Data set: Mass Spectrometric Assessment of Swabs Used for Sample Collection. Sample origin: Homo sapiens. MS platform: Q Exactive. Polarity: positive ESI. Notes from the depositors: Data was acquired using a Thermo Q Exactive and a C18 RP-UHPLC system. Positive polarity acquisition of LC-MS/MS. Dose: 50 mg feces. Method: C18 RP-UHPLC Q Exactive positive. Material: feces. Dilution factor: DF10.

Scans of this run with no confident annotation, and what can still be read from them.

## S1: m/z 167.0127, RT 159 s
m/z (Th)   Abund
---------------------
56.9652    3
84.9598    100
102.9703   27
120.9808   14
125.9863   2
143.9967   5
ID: Likely calcium adduct ion: CaC5H7N2O2+.

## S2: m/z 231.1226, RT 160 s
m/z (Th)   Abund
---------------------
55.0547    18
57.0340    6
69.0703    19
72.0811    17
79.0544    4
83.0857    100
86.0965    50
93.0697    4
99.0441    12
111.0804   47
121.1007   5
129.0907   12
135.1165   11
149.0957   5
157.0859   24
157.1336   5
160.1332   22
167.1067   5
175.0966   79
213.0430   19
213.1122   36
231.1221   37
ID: Losses from the precursor: H2O to 213.1122, C6H10O5 to 69.0703. Fragments with one fitting formula: 121.1007 C9H13+, 86.0965 C5H12N+, 83.0857 C6H11+, 72.0811 C4H10N+, 69.0703 C5H9+, 57.0340 C3H5O+, 55.0547 C4H7+. Often a marker: 86.0965 (leucine or isoleucine immonium); isomers are possible. No confident formula. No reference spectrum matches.

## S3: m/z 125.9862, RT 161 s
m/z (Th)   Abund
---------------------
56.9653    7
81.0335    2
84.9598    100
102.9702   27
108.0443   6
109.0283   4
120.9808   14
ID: Likely calcium adduct ion: CaC3H4NO2+.

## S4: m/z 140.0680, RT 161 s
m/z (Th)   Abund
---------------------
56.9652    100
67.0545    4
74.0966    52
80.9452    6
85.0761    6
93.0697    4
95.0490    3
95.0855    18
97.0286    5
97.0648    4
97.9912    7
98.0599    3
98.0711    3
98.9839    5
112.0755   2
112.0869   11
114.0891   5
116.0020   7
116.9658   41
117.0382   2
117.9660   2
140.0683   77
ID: Ion formula probably C5H11NNaO2+. This spectrum alone may not be enough to confirm it. Some main peaks are unassigned, so the spectrum may be mixed.

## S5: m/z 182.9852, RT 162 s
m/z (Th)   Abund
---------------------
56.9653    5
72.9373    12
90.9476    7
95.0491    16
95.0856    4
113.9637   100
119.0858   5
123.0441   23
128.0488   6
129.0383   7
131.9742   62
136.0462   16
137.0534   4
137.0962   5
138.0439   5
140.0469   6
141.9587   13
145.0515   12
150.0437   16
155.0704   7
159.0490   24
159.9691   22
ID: Likely iron adduct ion: FeC5H7N2O2+.

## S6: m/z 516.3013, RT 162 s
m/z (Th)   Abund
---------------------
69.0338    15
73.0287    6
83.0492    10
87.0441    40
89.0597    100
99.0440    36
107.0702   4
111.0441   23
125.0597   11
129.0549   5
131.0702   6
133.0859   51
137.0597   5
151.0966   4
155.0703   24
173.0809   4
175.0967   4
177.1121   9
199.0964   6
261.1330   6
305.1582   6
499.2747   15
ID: Ion formula probably C22H46NO12+.
Assigned peaks: 69.0338 C4H5O+ | 73.0287 C3H5O2+ | 83.0492 C5H7O+ | 87.0441 C4H7O2+ | 89.0597 C4H9O2+ | 99.0440 C5H7O2+ | 107.0702 C4H11O3+ | 111.0441 C6H7O2+ | 125.0597 C7H9O2+ | 129.0549 C6H9O3+ | 131.0702 C6H11O3+ | 133.0859 C6H13O3+ | 137.0597 C8H9O2+ | 155.0703 C8H11O3+ | 173.0809 C8H13O4+ | 177.1121 C8H17O4+ | 199.0964 C10H15O4+ | 261.1330 C12H21O6+ | 499.2747 C22H43O12+ loss of NH3
Structure candidates for C22H42O12 [M+NH4]+, most likely first: OCCOCCOCCOCCOC1COC2C(OCCOCCOCCOCCO)COC12, p=0.28 | O=C(CCCCC(=O)OCCOCCOCCOCCO)OCCOCCOCCOCCO, p=0.06 | OCCOCCOCCOCCOCCOC1COC2C(OCCOCCOCCO)COC12 (in silico), p=0.03 | other, p=0.63

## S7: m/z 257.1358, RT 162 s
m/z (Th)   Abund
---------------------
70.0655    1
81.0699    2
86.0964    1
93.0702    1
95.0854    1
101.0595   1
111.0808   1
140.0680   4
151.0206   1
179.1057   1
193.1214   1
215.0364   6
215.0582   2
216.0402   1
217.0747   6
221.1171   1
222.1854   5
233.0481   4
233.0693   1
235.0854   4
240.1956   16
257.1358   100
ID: The ion is C11H22NaO5+. Another ion of the same compound would help confirm this.

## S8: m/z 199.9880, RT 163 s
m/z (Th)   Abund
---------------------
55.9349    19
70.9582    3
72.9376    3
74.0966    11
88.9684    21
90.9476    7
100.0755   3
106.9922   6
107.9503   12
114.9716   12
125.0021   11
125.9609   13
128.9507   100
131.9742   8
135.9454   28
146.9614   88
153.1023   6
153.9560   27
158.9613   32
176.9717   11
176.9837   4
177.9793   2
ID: Likely inorganic or metal-containing ion.

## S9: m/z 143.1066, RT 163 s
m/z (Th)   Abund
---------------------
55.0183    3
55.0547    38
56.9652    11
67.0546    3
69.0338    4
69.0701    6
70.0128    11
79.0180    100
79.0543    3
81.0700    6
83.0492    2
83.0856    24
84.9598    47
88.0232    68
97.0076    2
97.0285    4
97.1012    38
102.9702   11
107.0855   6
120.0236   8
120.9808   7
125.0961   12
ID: C8H15O2+; most likely C8H14O2 as [M+H]+. No structure assigned. Some main peaks are unassigned, so the spectrum may be mixed.

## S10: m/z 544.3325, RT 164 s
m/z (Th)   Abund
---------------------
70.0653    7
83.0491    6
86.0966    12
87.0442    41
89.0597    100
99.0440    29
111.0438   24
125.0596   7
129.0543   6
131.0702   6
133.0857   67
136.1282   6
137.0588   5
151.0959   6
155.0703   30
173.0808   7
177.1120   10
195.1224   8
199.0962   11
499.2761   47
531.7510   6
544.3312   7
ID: Ion formula probably C24H50NO12+.
Assigned peaks: 83.0491 C5H7O+ | 87.0442 C4H7O2+ | 89.0597 C4H9O2+ | 99.0440 C5H7O2+ | 111.0438 C6H7O2+ | 125.0596 C7H9O2+ | 129.0543 C6H9O3+ | 131.0702 C6H11O3+ | 133.0857 C6H13O3+ | 137.0588 C8H9O2+ | 151.0959 C6H15O4+ | 155.0703 C8H11O3+ | 173.0808 C8H13O4+ | 177.1120 C8H17O4+ | 195.1224 C8H19O5+ | 199.0962 C10H15O4+ | 499.2761 C22H43O12+ loss of C2H7N | 544.3312 C24H50NO12+ (precursor)

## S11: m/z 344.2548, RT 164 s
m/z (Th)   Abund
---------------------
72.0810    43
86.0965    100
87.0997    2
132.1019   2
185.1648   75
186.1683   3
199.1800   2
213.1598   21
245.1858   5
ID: Tentatively Val-Leu-Ile, CCC(C)C(NC(=O)C(CC(C)C)NC(=O)C(N)C(C)C)C(=O)O or a related isomer (C17H33N3O4, [M+H]+). Class: Polypeptides.
Assigned peaks: 72.0810 C4H10N+ | 86.0965 C5H12N+ | 185.1648 C10H21N2O+ | 213.1598 C11H21N2O2+ | 245.1858 C12H25N2O3+ loss of C5H9NO
Structure candidates for C17H33N3O4 [M+H]+, most likely first: Val-Ile-Ile, CCC(C)C(NC(=O)C(NC(=O)C(N)C(C)C)C(C)CC)C(=O)O, p=0.06 | Val-Ile-Leu, CCC(C)C(NC(=O)C(N)C(C)C)C(=O)NC(CC(C)C)C(=O)O, p=0.04 | Val-Leu-Ile, CCC(C)C(NC(=O)C(CC(C)C)NC(=O)C(N)C(C)C)C(=O)O, p=0.03 | other, p=0.87

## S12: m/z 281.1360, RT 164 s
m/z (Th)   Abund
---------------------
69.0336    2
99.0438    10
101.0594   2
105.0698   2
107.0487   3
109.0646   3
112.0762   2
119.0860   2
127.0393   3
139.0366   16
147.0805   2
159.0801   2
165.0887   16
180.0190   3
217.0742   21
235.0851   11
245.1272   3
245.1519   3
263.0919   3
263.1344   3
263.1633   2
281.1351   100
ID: Ion formula probably C13H22NaO5+. A better scan would help confirm this.
Assigned peaks: 69.0336 C4H5O+ | 99.0438 C5H7O2+ | 101.0594 C5H9O2+ | 105.0698 C8H9+ | 107.0487 C7H7O+ | 109.0646 C7H9O+ | 119.0860 C9H11+ | 127.0393 C6H7O3+ | 139.0366 C5H8NaO3+ | 147.0805 C10H11O+ | 159.0801 C11H11O+ | 165.0887 C8H14NaO2+ | 281.1351 C13H22NaO5+ (precursor)

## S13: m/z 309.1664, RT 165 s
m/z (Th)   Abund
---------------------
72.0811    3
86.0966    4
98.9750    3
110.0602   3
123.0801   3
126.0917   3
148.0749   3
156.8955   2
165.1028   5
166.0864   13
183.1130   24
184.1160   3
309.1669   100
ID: Fragments with one fitting formula: 126.0917 C7H12NO+, 86.0966 C5H12N+, 72.0811 C4H10N+. Often a marker: 86.0966 (leucine or isoleucine immonium); isomers are possible. Tentative formulas, best first: C12H25N2O7+ (score 0.17, explains 81%). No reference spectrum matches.

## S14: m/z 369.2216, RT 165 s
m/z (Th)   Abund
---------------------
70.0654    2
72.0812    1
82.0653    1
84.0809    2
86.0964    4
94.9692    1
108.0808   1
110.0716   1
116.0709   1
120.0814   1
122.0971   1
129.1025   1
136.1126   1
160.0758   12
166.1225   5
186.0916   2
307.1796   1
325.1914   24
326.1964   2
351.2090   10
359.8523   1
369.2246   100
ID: Fragments with one fitting formula: 136.1126 C9H14N+, 129.1025 C6H13N2O+, 120.0814 C8H10N+, 86.0964 C5H12N+, 84.0809 C5H10N+, 70.0654 C4H8N+. No confident formula. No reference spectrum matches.

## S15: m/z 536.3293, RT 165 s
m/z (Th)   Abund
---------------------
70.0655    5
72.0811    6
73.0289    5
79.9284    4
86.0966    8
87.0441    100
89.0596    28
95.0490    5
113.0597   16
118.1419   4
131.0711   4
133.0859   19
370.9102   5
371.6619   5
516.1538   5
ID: C22H50NO13+; most likely C22H46O13 as [M+NH4]+. No structure assigned.
Assigned peaks: 73.0289 C3H5O2+ | 87.0441 C4H7O2+ | 89.0596 C4H9O2+ | 95.0490 C6H7O+ | 113.0597 C6H9O2+ | 131.0711 C6H11O3+ | 133.0859 C6H13O3+

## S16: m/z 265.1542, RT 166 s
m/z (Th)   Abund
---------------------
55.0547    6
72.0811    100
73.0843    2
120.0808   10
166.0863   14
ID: Tentatively Valylphenylalanine, CC(C)C(N)C(=O)NC(Cc1ccccc1)C(=O)O or a related isomer (C14H20N2O3, [M+H]+). Class: Carboxylic acids and derivatives.
Assigned peaks: 55.0547 C4H7+ | 72.0811 C4H10N+ | 120.0808 C8H10N+ | 166.0863 C9H12NO2+ loss of C5H9NO
Structure candidates for C14H20N2O3 [M+H]+, most likely first: Valylphenylalanine, CC(C)C(N)C(=O)NC(Cc1ccccc1)C(=O)O, p=0.62 | other, p=0.38

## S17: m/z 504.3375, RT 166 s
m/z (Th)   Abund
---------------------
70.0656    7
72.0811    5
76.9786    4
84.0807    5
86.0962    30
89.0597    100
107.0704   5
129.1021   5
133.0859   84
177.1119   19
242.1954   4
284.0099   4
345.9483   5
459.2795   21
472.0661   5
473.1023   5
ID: Ion formula probably C22H50NO11+.
Assigned peaks: 89.0597 C4H9O2+ | 107.0704 C4H11O3+ | 133.0859 C6H13O3+ | 177.1119 C8H17O4+ | 459.2795 C20H43O11+ loss of C2H7N

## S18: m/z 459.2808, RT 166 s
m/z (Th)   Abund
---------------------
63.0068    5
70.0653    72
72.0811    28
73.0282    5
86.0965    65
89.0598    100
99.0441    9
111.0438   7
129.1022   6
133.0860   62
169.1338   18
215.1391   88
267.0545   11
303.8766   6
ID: Fragments with one fitting formula: 169.1338 C9H17N2O+, 133.0860 C6H13O3+, 89.0598 C4H9O2+, 86.0965 C5H12N+, 72.0811 C4H10N+, 70.0653 C4H8N+. Often a marker: 133.0860 (polyethylene glycol unit), 89.0598 (polyethylene glycol unit), 86.0965 (leucine or isoleucine immonium); isomers are possible. Tentative formulas, best first: C21H39N4O7+ (score 0.15, explains 92%). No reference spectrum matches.

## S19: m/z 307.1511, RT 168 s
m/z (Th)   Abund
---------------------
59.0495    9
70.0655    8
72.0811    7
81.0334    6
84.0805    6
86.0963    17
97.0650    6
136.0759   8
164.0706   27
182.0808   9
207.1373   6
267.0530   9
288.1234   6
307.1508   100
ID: Fragments with one fitting formula: 97.0650 C6H9O+, 86.0963 C5H12N+, 84.0805 C5H10N+, 72.0811 C4H10N+, 70.0655 C4H8N+, 59.0495 C3H7O+. Often a marker: 86.0963 (leucine or isoleucine immonium), 84.0805 (lysine or pipecolate immonium), 70.0655 (proline immonium); isomers are possible. No confident formula. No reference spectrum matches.

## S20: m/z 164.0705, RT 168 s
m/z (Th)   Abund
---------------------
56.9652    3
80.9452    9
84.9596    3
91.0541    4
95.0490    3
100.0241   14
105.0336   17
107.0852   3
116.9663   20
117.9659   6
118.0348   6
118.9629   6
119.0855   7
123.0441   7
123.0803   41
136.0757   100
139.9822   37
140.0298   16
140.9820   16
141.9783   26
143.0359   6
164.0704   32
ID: The ion is C9H10NO2+. Another ion of the same compound would help confirm this.

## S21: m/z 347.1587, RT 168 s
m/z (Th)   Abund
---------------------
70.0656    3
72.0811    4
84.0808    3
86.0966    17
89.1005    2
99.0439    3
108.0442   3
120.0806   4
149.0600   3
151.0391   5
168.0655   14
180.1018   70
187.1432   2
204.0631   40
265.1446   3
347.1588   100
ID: Fragments with one fitting formula: 120.0806 C8H10N+, 86.0966 C5H12N+, 72.0811 C4H10N+. Often a marker: 86.0966 (leucine or isoleucine immonium); isomers are possible. No confident formula. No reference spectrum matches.

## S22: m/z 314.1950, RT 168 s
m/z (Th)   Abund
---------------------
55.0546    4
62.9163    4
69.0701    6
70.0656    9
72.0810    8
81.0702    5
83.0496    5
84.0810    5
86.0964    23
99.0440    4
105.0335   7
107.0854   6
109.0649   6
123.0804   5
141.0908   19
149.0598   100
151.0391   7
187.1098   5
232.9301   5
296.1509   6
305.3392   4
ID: Ion formula probably C16H28NO5+.
Assigned peaks: 69.0701 C5H9+ | 81.0702 C6H9+ | 83.0496 C5H7O+ | 99.0440 C5H7O2+ | 105.0335 C7H5O+ | 107.0854 C8H11+ | 109.0649 C7H9O+ | 123.0804 C8H11O+ | 141.0908 C8H13O2+ | 149.0598 C9H9O2+ | 151.0391 C8H7O3+
